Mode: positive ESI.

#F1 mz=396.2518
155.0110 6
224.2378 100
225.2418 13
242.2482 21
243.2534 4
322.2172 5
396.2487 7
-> Likely formula C18H38NO6P ([M+H]+, ion C18H39NO6P+). Retention time: 5.8 min.
Peak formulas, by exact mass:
m/z 155.0110 C3H8O5P+
m/z 224.2378 C15H30N+
m/z 242.2482 C15H32NO+
m/z 396.2487 C18H39NO6P+ (precursor)

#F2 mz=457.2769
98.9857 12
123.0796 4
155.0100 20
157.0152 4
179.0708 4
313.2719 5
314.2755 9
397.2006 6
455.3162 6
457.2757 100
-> The ion is C22H42NaO8+. This ion alone may not settle the call. Retention time: 6.6 min.

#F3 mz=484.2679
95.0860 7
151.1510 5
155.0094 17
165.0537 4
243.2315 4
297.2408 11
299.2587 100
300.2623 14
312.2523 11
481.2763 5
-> Likely the lipid LPS 15:0 (C21H42NO9P, [M+H]+). Retention time: 6.0 min.
Peak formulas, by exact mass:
m/z 95.0860 C7H11+
m/z 155.0094 C3H8O5P+
m/z 165.0537 C9H9O3+
m/z 243.2315 C15H31O2+
m/z 297.2408 C18H33O3+
m/z 299.2587 C18H35O3+
m/z 312.2523 C18H34NO3+

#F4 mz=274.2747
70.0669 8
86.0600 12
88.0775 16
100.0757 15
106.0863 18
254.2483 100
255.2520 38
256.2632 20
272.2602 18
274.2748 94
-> The ion is C16H36NO2+. Retention time: 5.4 min.

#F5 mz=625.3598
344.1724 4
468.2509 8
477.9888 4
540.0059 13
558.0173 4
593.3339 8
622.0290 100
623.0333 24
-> The ion is C34H49N4O7+. This scan alone may not settle the call. Some main peaks are unassigned, so the spectrum may be mixed. Retention time: 4.2 min.

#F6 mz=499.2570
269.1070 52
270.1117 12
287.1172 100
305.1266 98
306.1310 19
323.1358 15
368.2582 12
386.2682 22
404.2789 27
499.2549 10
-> No confident formula. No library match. Retention time: 4.8 min.

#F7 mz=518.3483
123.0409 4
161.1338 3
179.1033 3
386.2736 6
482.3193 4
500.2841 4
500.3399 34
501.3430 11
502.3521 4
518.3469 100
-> Tentative composition C30H48NO6+. Retention time: 5.2 min.
Peak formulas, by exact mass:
m/z 161.1338 C12H17+
m/z 500.3399 C30H46NO5+ (loss of H2O)
m/z 518.3469 C30H48NO6+ (precursor)

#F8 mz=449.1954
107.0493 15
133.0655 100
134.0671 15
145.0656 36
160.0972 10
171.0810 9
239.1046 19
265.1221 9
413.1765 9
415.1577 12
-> Likely formula C27H28O6 ([M+H]+, ion C27H29O6+). Retention time: 4.4 min.
Peak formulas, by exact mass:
m/z 107.0493 C7H7O+
m/z 133.0655 C9H9O+
m/z 145.0656 C10H9O+
m/z 171.0810 C12H11O+
m/z 265.1221 C18H17O2+
m/z 413.1765 C27H25O4+ (loss of 2 H2O)
m/z 415.1577 C26H23O5+ (loss of CH6O)

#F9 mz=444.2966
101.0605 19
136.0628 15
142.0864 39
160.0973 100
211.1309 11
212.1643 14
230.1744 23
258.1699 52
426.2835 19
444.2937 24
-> Tentative composition C23H42NO7+. This scan alone may not settle the call. Retention time: 4.1 min.
Peak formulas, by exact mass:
m/z 101.0605 C5H9O2+
m/z 142.0864 C7H12NO2+
m/z 160.0973 C7H14NO3+
m/z 212.1643 C12H22NO2+
m/z 230.1744 C12H24NO3+
m/z 258.1699 C13H24NO4+
m/z 426.2835 C23H40NO6+ (loss of H2O)
m/z 444.2937 C23H42NO7+ (precursor)

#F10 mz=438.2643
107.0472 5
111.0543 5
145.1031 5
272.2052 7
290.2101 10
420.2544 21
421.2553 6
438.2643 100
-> Tentative composition C27H36NO4+. This scan alone may not settle the call. Retention time: 5.0 min.
Peak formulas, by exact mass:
m/z 290.2101 C18H28NO2+
m/z 420.2544 C27H34NO3+ (loss of H2O)
m/z 438.2643 C27H36NO4+ (precursor)

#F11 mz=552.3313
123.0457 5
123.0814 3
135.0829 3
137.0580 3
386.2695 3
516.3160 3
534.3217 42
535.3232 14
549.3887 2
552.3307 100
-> Tentative composition C31H47NNaO6+. This scan alone may not settle the call. Retention time: 5.2 min.
Peak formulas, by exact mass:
m/z 123.0814 C8H11O+
m/z 137.0580 C6H10NaO2+
m/z 534.3217 C31H45NNaO5+ (loss of H2O)
m/z 552.3307 C31H47NNaO6+ (precursor)

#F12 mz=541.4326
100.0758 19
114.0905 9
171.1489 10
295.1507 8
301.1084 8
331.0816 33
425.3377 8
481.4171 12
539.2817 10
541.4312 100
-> No confident formula. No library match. Retention time: 4.5 min.

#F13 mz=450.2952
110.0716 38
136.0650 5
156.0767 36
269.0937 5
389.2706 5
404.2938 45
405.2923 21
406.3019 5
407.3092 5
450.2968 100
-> Likely formula C24H39N3O5 ([M+H]+, ion C24H40N3O5+). Class: Carboxylic acids and derivatives. Retention time: 4.3 min.
Peak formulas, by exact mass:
m/z 110.0716 C5H8N3+
m/z 156.0767 C6H10N3O2+
m/z 404.2938 C23H38N3O3+ (loss of CH2O2)
m/z 450.2968 C24H40N3O5+ (precursor)

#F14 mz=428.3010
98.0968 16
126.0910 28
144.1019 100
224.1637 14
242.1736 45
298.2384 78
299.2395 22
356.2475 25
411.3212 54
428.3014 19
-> Tentative composition C23H42NO6+. Retention time: 4.3 min.
Peak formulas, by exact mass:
m/z 98.0968 C6H12N+
m/z 126.0910 C7H12NO+
m/z 144.1019 C7H14NO2+
m/z 224.1637 C13H22NO2+
m/z 242.1736 C13H24NO3+
m/z 298.2384 C17H32NO3+
m/z 428.3014 C23H42NO6+ (precursor)

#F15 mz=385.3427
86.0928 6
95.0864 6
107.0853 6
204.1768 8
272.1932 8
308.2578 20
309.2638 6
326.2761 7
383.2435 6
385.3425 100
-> By mass alone: 107.0853 C8H11+, 95.0864 C7H11+. No confident formula. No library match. Retention time: 4.5 min.

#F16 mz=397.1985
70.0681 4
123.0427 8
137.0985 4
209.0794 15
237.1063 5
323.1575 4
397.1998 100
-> Tentative composition C22H30NaO5+. This scan alone may not settle the call. Retention time: 6.3 min.

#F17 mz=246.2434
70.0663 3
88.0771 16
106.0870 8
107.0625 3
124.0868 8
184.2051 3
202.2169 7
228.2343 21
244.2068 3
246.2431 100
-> The ion is C14H32NO2+. This scan alone may not settle the call. Retention time: 4.6 min.

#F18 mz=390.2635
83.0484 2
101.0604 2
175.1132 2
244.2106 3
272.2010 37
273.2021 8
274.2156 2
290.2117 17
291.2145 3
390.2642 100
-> Likely formula C23H35NO4 ([M+H]+, ion C23H36NO4+). Retention time: 4.5 min.
Peak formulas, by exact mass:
m/z 83.0484 C5H7O+
m/z 101.0604 C5H9O2+
m/z 175.1132 C12H15O+
m/z 272.2010 C18H26NO+
m/z 274.2156 C18H28NO+
m/z 290.2117 C18H28NO2+
m/z 390.2642 C23H36NO4+ (precursor)

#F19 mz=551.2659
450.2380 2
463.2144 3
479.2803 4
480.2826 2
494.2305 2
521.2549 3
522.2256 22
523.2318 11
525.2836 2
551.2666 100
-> Likely formula C33H34N4O4 ([M+H]+, ion C33H35N4O4+). Class: Tetrapyrroles and derivatives. Retention time: 7.0 min.
Chance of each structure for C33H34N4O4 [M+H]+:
0.20 CCCC1=C(C)c2cc3nc(cc4[nH]c(cc5[nH]c6c(c1n2)C(=O)OC(=O)c6c5C)C(CC)C4C)C(C(C)=O)=C3C
0.05 CCC1=C(C)C2=NC1=CC1=NC3=C(C(=O)OC(=O)C3=C1C)C1=NC(=CC3=NC(=C2)C(CC)=C3C)C(C)C1CCCO (in silico)
0.75 other
Peak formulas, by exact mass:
m/z 463.2144 C29H27N4O2+ (loss of C4H8O2)
m/z 479.2803 C31H35N4O+ (loss of C2O3)
m/z 494.2305 C32H32NO4+ (loss of CH3N3)
m/z 521.2549 C32H33N4O3+ (loss of CH2O)
m/z 551.2666 C33H35N4O4+ (precursor)

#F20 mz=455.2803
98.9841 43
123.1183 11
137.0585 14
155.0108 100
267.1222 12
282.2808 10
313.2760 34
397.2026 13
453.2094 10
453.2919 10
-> Tentative composition C21H44O8P+. This scan alone may not settle the call. Retention time: 6.5 min.
Peak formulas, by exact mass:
m/z 98.9841 H4O4P+
m/z 137.0585 C8H9O2+
m/z 155.0108 C3H8O5P+
m/z 313.2760 C19H37O3+

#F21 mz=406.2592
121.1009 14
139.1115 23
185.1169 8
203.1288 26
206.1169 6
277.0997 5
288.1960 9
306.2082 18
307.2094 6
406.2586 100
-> Tentative composition C23H36NO5+. This scan alone may not settle the call. Retention time: 4.0 min.
Peak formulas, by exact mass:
m/z 121.1009 C9H13+
m/z 139.1115 C9H15O+
m/z 185.1169 C10H17O3+
m/z 203.1288 C10H19O4+
m/z 206.1169 C12H16NO2+
m/z 288.1960 C18H26NO2+
m/z 306.2082 C18H28NO3+
m/z 406.2586 C23H36NO5+ (precursor)

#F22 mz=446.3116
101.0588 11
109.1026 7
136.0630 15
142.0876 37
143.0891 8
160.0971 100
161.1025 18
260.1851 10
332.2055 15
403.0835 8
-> By mass alone: 142.0876 C7H12NO2+, 109.1026 C8H13+. No confident formula. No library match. Retention time: 4.3 min.

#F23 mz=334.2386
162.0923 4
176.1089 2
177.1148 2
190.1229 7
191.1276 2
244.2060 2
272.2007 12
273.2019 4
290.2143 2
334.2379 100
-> Likely formula C20H31NO3 ([M+H]+, ion C20H32NO3+). Retention time: 4.3 min.
Peak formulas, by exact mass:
m/z 162.0923 C10H12NO+
m/z 190.1229 C12H16NO+
m/z 244.2060 C17H26N+ (loss of C3H6O3)
m/z 272.2007 C18H26NO+ (loss of C2H6O2)
m/z 334.2379 C20H32NO3+ (precursor)

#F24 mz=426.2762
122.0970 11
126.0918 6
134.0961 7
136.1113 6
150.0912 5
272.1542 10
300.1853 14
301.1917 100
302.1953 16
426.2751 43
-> Tentative composition C25H36N3O3+. Retention time: 4.5 min.
Peak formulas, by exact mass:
m/z 122.0970 C8H12N+
m/z 126.0918 C7H12NO+
m/z 134.0961 C9H12N+
m/z 136.1113 C9H14N+
m/z 150.0912 C9H12NO+
m/z 301.1917 C18H25N2O2+
m/z 426.2751 C25H36N3O3+ (precursor)

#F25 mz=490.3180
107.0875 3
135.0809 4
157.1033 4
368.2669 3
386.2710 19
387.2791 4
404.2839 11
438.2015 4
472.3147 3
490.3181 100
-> Tentative composition C28H44NO6+. This scan alone may not settle the call. Retention time: 4.8 min.

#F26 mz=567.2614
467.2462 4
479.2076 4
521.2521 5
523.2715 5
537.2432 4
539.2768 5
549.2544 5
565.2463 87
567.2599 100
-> Candidate ion formulas, none certain: C33H35N4O5+ (score 0.33, explains 84%). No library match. Retention time: 6.9 min.

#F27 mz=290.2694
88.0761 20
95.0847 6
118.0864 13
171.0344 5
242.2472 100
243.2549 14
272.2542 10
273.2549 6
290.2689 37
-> Likely formula C16H35NO3 ([M+H]+, ion C16H36NO3+). Retention time: 5.3 min.
Chance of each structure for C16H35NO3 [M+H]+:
0.46 N,N-bis(2-hydroxyethyl)dodecan-1-amine oxide, CCCCCCCCCCCC[N+]([O-])(CCO)CCO
0.54 other
Peak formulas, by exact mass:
m/z 88.0761 C4H10NO+
m/z 95.0847 C7H11+
m/z 118.0864 C5H12NO2+
m/z 242.2472 C15H32NO+ (loss of CH4O2)
m/z 290.2689 C16H36NO3+ (precursor)

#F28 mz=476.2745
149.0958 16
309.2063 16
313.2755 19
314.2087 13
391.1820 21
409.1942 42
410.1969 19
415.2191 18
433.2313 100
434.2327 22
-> Likely the lipid LPE 16:0 (C21H44NO7P, [M+Na]+). Retention time: 6.4 min.
Peak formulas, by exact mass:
m/z 149.0958 C10H13O+
m/z 313.2755 C19H37O3+
m/z 415.2191 C19H37NaO6P+ (loss of C2H7NO)
m/z 433.2313 C19H39NaO7P+ (loss of C2H5N)

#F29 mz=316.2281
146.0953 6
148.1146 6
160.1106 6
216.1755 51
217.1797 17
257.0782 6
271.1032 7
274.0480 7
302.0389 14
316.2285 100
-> The ion is C20H30NO2+. This scan alone may not settle the call. Retention time: 4.1 min.

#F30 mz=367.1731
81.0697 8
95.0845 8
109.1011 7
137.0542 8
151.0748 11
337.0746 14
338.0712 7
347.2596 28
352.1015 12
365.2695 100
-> By mass alone: 109.1011 C8H13+, 81.0697 C6H9+. No confident formula. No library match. Retention time: 6.6 min.

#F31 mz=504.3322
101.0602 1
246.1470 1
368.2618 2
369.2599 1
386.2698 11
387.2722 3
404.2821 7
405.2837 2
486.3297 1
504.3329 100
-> Tentative composition C29H46NO6+. Retention time: 4.8 min.
Peak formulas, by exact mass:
m/z 101.0602 C5H9O2+
m/z 369.2599 C28H33+
m/z 386.2698 C24H36NO3+
m/z 404.2821 C24H38NO4+
m/z 504.3329 C29H46NO6+ (precursor)

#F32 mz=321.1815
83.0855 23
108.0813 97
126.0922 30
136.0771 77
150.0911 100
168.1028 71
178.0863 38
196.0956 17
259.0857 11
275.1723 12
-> Likely formula C17H24N2O4 ([M+H]+, ion C17H25N2O4+). Retention time: 4.0 min.
Peak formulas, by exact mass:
m/z 83.0855 C6H11+
m/z 108.0813 C7H10N+
m/z 126.0922 C7H12NO+
m/z 150.0911 C9H12NO+
m/z 168.1028 C9H14NO2+
m/z 178.0863 C10H12NO2+
m/z 196.0956 C10H14NO3+

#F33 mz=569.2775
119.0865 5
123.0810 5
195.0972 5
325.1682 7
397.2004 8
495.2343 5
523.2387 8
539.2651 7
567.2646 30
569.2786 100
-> Tentative composition C33H37N4O5+. This scan alone may not settle the call. Retention time: 6.5 min.
Peak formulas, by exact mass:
m/z 119.0865 C9H11+
m/z 123.0810 C8H11O+
m/z 195.0972 C6H15N2O5+
m/z 539.2651 C32H35N4O4+ (loss of CH2O)
m/z 569.2786 C33H37N4O5+ (precursor)

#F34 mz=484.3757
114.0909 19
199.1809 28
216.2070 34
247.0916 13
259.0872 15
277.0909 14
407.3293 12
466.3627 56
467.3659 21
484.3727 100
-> Mass differences fit H2O to 466.3627. Candidate ion formulas, none certain: C26H50N3O5+ (score 0.56, explains 62%). If right, neutral C26H49N3O5, [M+H]+. If C26H50N3O5+: fragment formulas: 466.3627 C26H48N3O4+, 407.3293 C24H43N2O3+, 216.2070 C11H26N3O+, 199.1809 C11H23N2O+, 114.0909 C6H12NO+. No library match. Retention time: 4.0 min.

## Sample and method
Species: Ceratotherium simum simum
Instrument: maXis
Preparation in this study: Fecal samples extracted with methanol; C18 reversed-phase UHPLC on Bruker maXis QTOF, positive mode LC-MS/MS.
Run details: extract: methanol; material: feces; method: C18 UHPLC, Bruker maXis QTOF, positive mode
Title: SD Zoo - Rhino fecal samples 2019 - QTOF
Tags: rhino, transition, fecal metabolome
